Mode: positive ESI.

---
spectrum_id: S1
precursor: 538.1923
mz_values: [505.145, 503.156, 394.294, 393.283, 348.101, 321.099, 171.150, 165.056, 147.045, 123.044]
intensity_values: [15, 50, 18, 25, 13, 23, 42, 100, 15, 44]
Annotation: Best ion formula, uncertain: C25H32NO12+. RT = 168 s.
Peaks: 503.156 C25H27O11+ (H2O + NH3 lost); 321.099 C16H17O7+; 165.056 C9H9O3+; 147.045 C9H7O2+; 123.044 C7H7O2+

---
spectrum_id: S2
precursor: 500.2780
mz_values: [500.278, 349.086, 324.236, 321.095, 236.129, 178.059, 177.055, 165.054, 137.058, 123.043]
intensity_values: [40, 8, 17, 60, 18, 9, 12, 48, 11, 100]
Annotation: Likely formula C27H37N3O6 ([M+H]+, ion C27H38N3O6+). A better scan would help confirm this. RT = 169 s.
Peaks: 500.278 C27H38N3O6+ (precursor); 236.129 C13H18NO3+; 177.055 C10H9O3+; 165.054 C9H9O3+; 123.043 C7H7O2+
Possible structures for C27H37N3O6 [M+H]+ (probability): COc1cc(C=CC(=O)NCCCCNCCCCNC(=O)CCc2ccc(O)c(O)c2)ccc1O (in silico): 0.11; COc1cc(C=CC(=O)NCCCCNCCCNC(=O)CCc2ccc(O)c(OC)c2)ccc1O (in silico): 0.08; none of these: 0.81

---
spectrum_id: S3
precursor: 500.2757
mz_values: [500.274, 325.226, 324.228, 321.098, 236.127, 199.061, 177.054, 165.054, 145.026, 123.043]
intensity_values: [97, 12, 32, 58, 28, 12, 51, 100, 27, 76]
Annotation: Likely formula C27H37N3O6 ([M+H]+, ion C27H38N3O6+). A better scan would help confirm this. RT = 169 s.
Peaks: 500.274 C27H38N3O6+ (precursor); 325.226 C21H29N2O+ (C6H9NO5 lost); 324.228 C17H30N3O3+ (C10H8O3 lost); 236.127 C13H18NO3+; 199.061 C9H11O5+; 177.054 C10H9O3+; 165.054 C9H9O3+; 123.043 C7H7O2+
Possible structures for C27H37N3O6 [M+H]+ (probability): COc1cc(C=CC(=O)NCCCCNCCCCNC(=O)CCc2ccc(O)c(O)c2)ccc1O (in silico): 0.08; COc1cc(C=CC(=O)NCCCCNCCCNC(=O)CCc2ccc(O)c(OC)c2)ccc1O (in silico): 0.05; COc1ccc(C=CC(=O)NCCCCNCCCCNC(=O)CCc2ccc(O)c(O)c2)cc1O (in silico): 0.03; none of these: 0.84

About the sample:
Organism or sample type: Homo sapiens
Acquired on: impact
Sample metadata: extract: ethanol-water (9:1); material: feces; clinical group: healthy; method: C18 reverse phase, ESI positive, Maxis Impact HD; time: day 12
Data set: Malawi Legume Study
